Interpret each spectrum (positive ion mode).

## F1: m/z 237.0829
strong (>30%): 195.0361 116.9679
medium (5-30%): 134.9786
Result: Likely calcium adduct ion: CaC8H21O3S+. (p = 0.93). tR 67.1 min.

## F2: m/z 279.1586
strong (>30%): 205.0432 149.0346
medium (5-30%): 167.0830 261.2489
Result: Ion formula C16H23O4+; adduct and structure open. This scan alone may not settle the call. Some main peaks are unassigned, so the spectrum may be mixed. tR 67.1 min.

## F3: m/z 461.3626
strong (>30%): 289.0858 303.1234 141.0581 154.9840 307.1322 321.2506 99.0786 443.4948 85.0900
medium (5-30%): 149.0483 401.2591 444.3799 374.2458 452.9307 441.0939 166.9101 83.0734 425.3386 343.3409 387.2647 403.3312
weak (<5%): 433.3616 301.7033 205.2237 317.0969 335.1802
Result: Ion formula probably C29H49O4+. This scan alone may not settle the call. Some main peaks are unassigned, so the spectrum may be mixed. tR 68.0 min.

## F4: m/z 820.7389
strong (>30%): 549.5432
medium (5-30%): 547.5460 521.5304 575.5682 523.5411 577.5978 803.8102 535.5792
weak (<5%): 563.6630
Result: Ion formula probably C51H98NO6+. tR 69.7 min.

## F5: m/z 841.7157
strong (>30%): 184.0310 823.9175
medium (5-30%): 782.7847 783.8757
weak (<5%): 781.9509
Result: Ion formula probably C49H98N2O6P+. (p = 0.51). tR 69.8 min.

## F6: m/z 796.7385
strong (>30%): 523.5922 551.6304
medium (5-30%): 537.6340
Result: Ion formula C49H98NO6+; adduct and structure open. This scan alone may not settle the call. tR 70.4 min.

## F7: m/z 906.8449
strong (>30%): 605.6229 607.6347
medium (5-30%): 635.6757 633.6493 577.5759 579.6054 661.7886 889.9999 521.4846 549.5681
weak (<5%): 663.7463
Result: Ion formula probably C57H112NO6+. This scan alone may not settle the call. tR 72.7 min.

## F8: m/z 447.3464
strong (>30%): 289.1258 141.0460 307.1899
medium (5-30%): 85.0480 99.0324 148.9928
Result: Ion formula probably C28H47O4+. Some main peaks are unassigned, so the spectrum may be mixed. tR 73.1 min.

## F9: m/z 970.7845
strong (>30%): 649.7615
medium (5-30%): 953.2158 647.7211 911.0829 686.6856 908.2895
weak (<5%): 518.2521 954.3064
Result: Ion formula probably C63H104NO6+. tR 73.2 min.

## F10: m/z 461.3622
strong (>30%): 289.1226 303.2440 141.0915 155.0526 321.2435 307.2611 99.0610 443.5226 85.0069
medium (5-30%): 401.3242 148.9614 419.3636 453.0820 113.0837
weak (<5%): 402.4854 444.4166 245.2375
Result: Ion formula probably C29H49O4+. Some main peaks are unassigned, so the spectrum may be mixed. tR 73.6 min.

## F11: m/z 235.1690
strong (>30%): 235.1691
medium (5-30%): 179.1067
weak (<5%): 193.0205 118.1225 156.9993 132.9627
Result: Mass differences fit C4H8 to 179.1067. tR 75.9 min.

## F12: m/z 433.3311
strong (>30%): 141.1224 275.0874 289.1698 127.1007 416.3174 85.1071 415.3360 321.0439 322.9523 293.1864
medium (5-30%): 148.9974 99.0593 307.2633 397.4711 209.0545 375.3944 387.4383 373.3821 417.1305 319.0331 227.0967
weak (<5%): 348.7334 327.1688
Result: Ion formula probably C27H45O4+. Some main peaks are unassigned, so the spectrum may be mixed. tR 76.2 min.

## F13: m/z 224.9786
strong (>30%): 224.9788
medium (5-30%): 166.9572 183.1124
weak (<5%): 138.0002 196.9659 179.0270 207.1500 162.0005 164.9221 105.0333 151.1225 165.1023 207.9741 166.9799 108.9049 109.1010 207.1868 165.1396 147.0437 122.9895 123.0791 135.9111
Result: Unknown. tR 77.7 min.

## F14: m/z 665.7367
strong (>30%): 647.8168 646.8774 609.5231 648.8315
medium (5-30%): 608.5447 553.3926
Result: Likely inorganic or metal-containing ion. (p = 0.80). tR 77.7 min.

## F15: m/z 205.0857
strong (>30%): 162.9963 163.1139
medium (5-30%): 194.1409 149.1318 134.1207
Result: Ion formula probably C12H13O3+. tR 78.3 min.

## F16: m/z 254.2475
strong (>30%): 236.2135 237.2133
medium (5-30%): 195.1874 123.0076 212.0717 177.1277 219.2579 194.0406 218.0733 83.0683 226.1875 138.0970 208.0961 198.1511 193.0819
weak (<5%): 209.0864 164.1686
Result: Ion formula probably C16H32NO+. Some main peaks are unassigned, so the spectrum may be mixed. tR 79.0 min.

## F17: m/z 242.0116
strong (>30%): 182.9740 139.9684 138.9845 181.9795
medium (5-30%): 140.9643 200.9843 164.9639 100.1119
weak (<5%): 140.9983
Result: Likely inorganic or metal-containing ion. (p = 0.80). tR 79.0 min.

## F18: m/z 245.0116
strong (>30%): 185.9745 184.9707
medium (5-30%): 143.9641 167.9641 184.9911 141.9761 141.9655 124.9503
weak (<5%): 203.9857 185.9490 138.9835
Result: Likely inorganic or metal-containing ion. (p = 0.80). tR 79.2 min.

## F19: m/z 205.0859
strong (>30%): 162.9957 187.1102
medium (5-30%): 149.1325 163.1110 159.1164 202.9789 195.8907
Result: Not annotated. tR 80.2 min.

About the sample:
Species: Homo sapiens
Acquired on: LTQ Orbitrap Velos
Treatment: icMERS-CoV infection
Material: primary lung fibroblasts
Time: 12 h
Method: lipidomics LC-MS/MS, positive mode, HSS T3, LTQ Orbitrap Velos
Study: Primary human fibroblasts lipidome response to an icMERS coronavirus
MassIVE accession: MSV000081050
